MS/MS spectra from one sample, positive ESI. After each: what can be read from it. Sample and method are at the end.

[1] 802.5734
184.0725:7[C5H15NO4P+] 390.2756:9[C20H41NO4P+] 413.3044:20 522.3559:5 536.3085:2 640.6138:2 661.5536:9[C45H73O3+] 744.5894:31 770.6187:2 802.5779:100[C47H81NO7P+ precursor]
-> Ion formula C47H81NO7P+; adduct and structure open. Likely class: Glycerophospholipids. Estimated probability 0.98. It comes off at 7.2 min.

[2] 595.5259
264.2680:7 265.2574:6 265.2668:9 266.2714:7 313.2730:37[C19H37O3+] 339.2917:43 341.3022:8 577.5204:100[C37H69O4+ (loss of H2O)] 577.5825:10
-> C37H71O5+; most likely C37H70O5 as [M+H]+. No structure assigned. Likely class: Glycerolipids. This scan alone may not settle the call. Estimated probability 0.90. It comes off at 7.2 min.

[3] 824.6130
184.0733:60[C5H15NO4P+] 262.2525:6[C18H32N+] 264.2698:8 626.5884:28[C42H76NO2+] 628.5939:8 644.5971:84[C42H78NO3+] 662.6091:89[C42H80NO4+] 789.6537:7 806.6517:100 821.9555:6
-> Best ion formula, uncertain: C47H87NO8P+. Estimated probability 0.87. It comes off at 7.2 min.

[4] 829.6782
184.0730:18[C5H15NO4P+] 413.3125:1[C19H46N2O5P+] 649.6219:1[C41H81N2O3+] 649.6470:1[C43H85O3+] 667.6540:1 770.6053:1[C44H85NO7P+ (loss of C3H9N)] 771.6107:13 811.6868:2 827.0085:1 829.6784:100[C47H94N2O7P+ precursor]
-> C47H94N2O7P+; most likely C47H93N2O7P as [M+H]+. No structure assigned. Estimated probability 0.72. It comes off at 7.2 min.

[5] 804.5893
387.2885:2[C25H39O3+] 389.3046:3[C25H41O3+] 390.2747:12[C20H41NO4P+] 415.3192:23[C27H43O3+] 416.2920:2 417.3357:2[C27H45O3+] 538.3258:2[C29H49NO6P+] 663.5719:11[C45H75O3+] 746.6057:1 804.5906:100[C47H83NO7P+ precursor]
-> A weak lead: PE O-42:7, C47H82NO7P, [M+H]+. Estimated probability 0.53. It comes off at 7.4 min.

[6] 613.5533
313.2758:10 314.2746:17 315.2780:22[C21H35N2+] 316.2832:14[C18H38NO3+] 338.2771:14 339.2823:16 340.2845:12[C20H38NO3+] 577.4938:9 578.5133:100[C36H68NO4+ (loss of H2O + NH3)] 613.5535:97[C36H73N2O5+ precursor]
-> Best ion formula, uncertain: C36H73N2O5+. This scan alone may not settle the call. Estimated probability 0.76. It comes off at 7.6 min.

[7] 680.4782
439.2019:5[C26H32O4P+] 495.2653:19[C30H40O4P+] 551.3282:26[C34H48O4P+] 607.3904:37[C38H56O4P+ (loss of C4H11N)] 663.4521:100[C42H64O4P+ (loss of NH3)] 680.4795:15[C42H67NO4P+ precursor]
-> Tentatively Tris(2,4-di-tert-butylphenyl)phosphate, CC(C)(C)c1ccc(OP(=O)(Oc2ccc(C(C)(C)C)cc2C(C)(C)C)Oc2ccc(C(C)(C)C)cc2C(C)(C)C)c(C(C)(C)C)c1 (C42H63O4P, [M+NH4]+). Likely class: Organic phosphoric acids and derivatives. Estimated probability 0.61. It comes off at 7.6 min.
Ranked candidates for C42H63O4P [M+NH4]+: Tris(2,4-di-tert-butylphenyl)phosphate, CC(C)(C)c1ccc(OP(=O)(Oc2ccc(C(C)(C)C)cc2C(C)(C)C)Oc2ccc(C(C)(C)C)cc2C(C)(C)C)c(C(C)(C)C)c1, p=0.61; tris(3,5-ditert-butylphenyl) phosphate, CC(C)(C)c1cc(OP(=O)(Oc2cc(C(C)(C)C)cc(C(C)(C)C)c2)Oc2cc(C(C)(C)C)cc(C(C)(C)C)c2)cc(C(C)(C)C)c1, p=0.04; something else, p=0.35

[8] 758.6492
184.0726:15[C9H12O4+•] 284.2959:4 578.5870:52[C38H76NO2+] 596.5974:100[C38H78NO3+]
-> Likely the lipid HexCer 38:0;O2 (C44H87NO8, [M+H]+). Estimated probability 0.85. It comes off at 7.6 min.

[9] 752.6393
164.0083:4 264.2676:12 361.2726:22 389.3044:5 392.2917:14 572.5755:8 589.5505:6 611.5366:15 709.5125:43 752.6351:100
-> Ion formula C45H86NO7+; adduct and structure open. Another ion of the same compound would help confirm this. It comes off at 7.7 min.

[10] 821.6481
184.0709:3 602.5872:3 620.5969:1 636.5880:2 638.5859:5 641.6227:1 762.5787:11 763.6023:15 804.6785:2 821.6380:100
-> Best ion formula, uncertain: C46H91N2NaO6P+. It comes off at 7.7 min.

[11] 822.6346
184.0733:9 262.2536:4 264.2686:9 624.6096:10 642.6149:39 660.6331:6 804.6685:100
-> Best ion formula, uncertain: C46H90NNaO7P+. Another ion of the same compound would help confirm this. It comes off at 7.8 min.

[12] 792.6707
252.2682:2[C17H34N+] 264.2684:17[C18H34N+] 282.2793:3[C18H36NO+] 444.3310:1[C24H46NO6+] 600.6046:3[C41H78NO+] 612.6068:18[C42H78NO+] 614.6213:5[C42H80NO+] 630.6178:9[C42H80NO2+] 790.1400:2 792.6682:100[C48H90NO7+ precursor]
-> A weak lead: HexCer 42:2;O2, C48H91NO8, [M+H-H2O]+. Estimated probability 0.60. It comes off at 7.9 min.

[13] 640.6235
266.2843:3[C18H36N+] 284.2945:4[C18H38NO+] 339.2924:4 340.2943:7 341.2988:5 604.5944:4 605.5424:12 622.6107:62[C40H80NO3+ (loss of H2O)] 623.5490:2 640.6190:100[C40H82NO4+ precursor]
-> A weak lead: Cer 40:0;O3, C40H81NO4, [M+H]+. Estimated probability 0.65. It comes off at 8.0 min.

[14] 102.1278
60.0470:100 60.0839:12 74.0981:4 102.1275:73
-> Best ion formula, uncertain: C6H16N+. It comes off at 8.0 min.

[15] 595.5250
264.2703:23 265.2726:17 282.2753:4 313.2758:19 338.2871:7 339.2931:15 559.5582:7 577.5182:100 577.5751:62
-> Best ion formula, uncertain: C37H71O5+. Another ion of the same compound would help confirm this. It comes off at 8.0 min.

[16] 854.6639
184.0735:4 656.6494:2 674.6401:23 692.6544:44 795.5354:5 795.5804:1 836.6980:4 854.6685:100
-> Best ion formula, uncertain: C47H93NNaO10+. Another ion of the same compound would help confirm this. Estimated probability 0.55. It comes off at 8.1 min.

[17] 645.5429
189.1653:1 203.1795:2[C15H23+] 259.2421:1[C19H31+] 264.2690:1 269.2262:6[C20H29+] 287.2369:15[C20H31O+] 341.3048:27[C21H41O3+] 361.2742:4[C23H37O3+] 627.5323:10[C41H71O4+ (loss of H2O)] 645.5453:100[C41H73O5+ precursor]
-> Best ion formula, uncertain: C41H73O5+. It comes off at 8.1 min.

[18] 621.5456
262.2513:14 263.2540:13 265.2654:14 337.2685:14 339.2887:17[C21H39O3+] 341.3026:32[C21H41O3+] 585.5716:8 603.5328:100[C39H71O4+ (loss of H2O)] 603.5953:42 621.5406:45[C39H73O5+ precursor]
-> Best ion formula, uncertain: C39H73O5+. Another ion of the same compound would help confirm this. Estimated probability 0.83. It comes off at 8.2 min.

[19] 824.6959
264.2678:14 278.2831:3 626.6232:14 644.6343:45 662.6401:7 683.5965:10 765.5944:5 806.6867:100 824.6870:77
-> Losses from the precursor: H2O to 806.6867, C6H12O6 to 644.6343. It comes off at 8.2 min.

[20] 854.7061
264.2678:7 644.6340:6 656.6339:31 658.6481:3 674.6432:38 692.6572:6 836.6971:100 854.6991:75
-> Losses from the precursor: H2O to 836.6971, C6H12O6 to 674.6432. It comes off at 8.3 min.

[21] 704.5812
184.0720:2[C9H12O4+•] 261.2215:2[C18H29O+] 339.2951:2 340.2898:1 405.3026:10 407.3132:11[C25H43O4+] 409.3325:11[C25H45O4+] 599.5033:19[C39H67O4+] 687.5558:9[C43H75O6+ (loss of NH3)] 704.5778:100[C43H78NO6+ precursor]
-> C43H78NO6+; most likely C43H74O6 as [M+NH4]+. No structure assigned. Likely class: Glycerolipids. Estimated probability 0.97. It comes off at 8.3 min.

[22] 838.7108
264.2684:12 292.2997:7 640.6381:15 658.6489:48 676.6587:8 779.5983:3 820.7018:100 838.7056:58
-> Losses from the precursor: H2O to 820.7018, C6H12O6 to 658.6489. It comes off at 8.4 min.

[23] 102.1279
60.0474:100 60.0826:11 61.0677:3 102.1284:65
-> Best ion formula, uncertain: C6H16N+. It comes off at 8.4 min.

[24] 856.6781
184.0728:11[C5H15NO4P+] 676.6582:8[C44H86NO3+] 694.6697:15[C44H88NO4+] 838.7053:1 856.6785:100[C49H95NO8P+ precursor]
-> C49H95NO8P+; most likely C49H94NO8P as [M+H]+. No structure assigned. Estimated probability 0.73. It comes off at 8.4 min.

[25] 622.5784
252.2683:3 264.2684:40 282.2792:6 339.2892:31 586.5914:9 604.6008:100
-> Ion formula C39H76NO4+; adduct and structure open. It comes off at 8.5 min.

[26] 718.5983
184.0729:15[C9H12O4+•] 282.2789:100[C18H36NO+] 339.2899:97[C21H39O3+] 419.3163:30[C26H43O4+] 421.3306:60[C26H45O4+] 423.3473:27[C26H47O4+] 577.5165:63[C37H69O4+] 599.5016:77[C39H67O4+] 603.5345:74[C39H71O4+] 701.5687:36[C44H77O6+ (loss of NH3)]
-> Best ion formula, uncertain: C44H80NO6+. Estimated probability 0.84. It comes off at 8.5 min.

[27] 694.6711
292.2925:3 310.3064:7 579.5389:22 658.6308:5 676.6594:84[C44H86NO3+ (loss of H2O)] 694.6711:100[C44H88NO4+ precursor]
-> Best ion formula, uncertain: C44H88NO4+. This scan alone may not settle the call. Estimated probability 0.79. It comes off at 8.6 min.

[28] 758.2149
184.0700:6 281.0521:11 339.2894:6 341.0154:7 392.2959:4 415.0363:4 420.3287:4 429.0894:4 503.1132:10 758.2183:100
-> Reads as siloxane background ion. This scan alone may not settle the call. Estimated probability 0.93. It comes off at 8.6 min.

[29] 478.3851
88.1128:100[C5H14N+] 321.2118:5 427.8248:5 443.2617:6 478.3894:99[C29H52NO4+ precursor]
-> Best ion formula, uncertain: C29H52NO4+. This scan alone may not settle the call. Estimated probability 0.79. It comes off at 8.8 min.

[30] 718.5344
184.0735:3 282.2787:85[C18H36NO+] 339.2888:83[C21H39O3+] 577.5176:15[C37H69O4+] 603.5340:23 683.5978:3 700.5251:8[C39H75NO7P+ (loss of H2O)] 701.5244:4 701.6039:4 718.5370:100[C39H77NO8P+ precursor]
-> C39H77NO8P+; most likely C39H76NO8P as [M+H]+. No structure assigned. Estimated probability 0.94. It comes off at 8.9 min.
Ranked candidates for C39H76NO8P [M+H]+: CCCCCCCCC=CCCCCCCCC(=O)OCC(O)COP(=O)(O)OCCNC(=O)CCCCCCCCCCCCCCC, p=0.30; CCCCCCCCCCCCC=COCC(COP(=O)(O)OCCNC(=O)CCCCCCCCCCCCCCC)OC(=O)CCC, p=0.04; something else, p=0.66

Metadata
Organism: Mus musculus
Study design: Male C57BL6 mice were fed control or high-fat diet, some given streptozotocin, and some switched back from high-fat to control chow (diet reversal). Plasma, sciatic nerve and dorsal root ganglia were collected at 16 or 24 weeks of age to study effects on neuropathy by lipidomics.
Time: 24 weeks of age
Treatment: high-fat diet plus streptozotocin
Strain: C57BL/6
Material: sciatic nerve
Study: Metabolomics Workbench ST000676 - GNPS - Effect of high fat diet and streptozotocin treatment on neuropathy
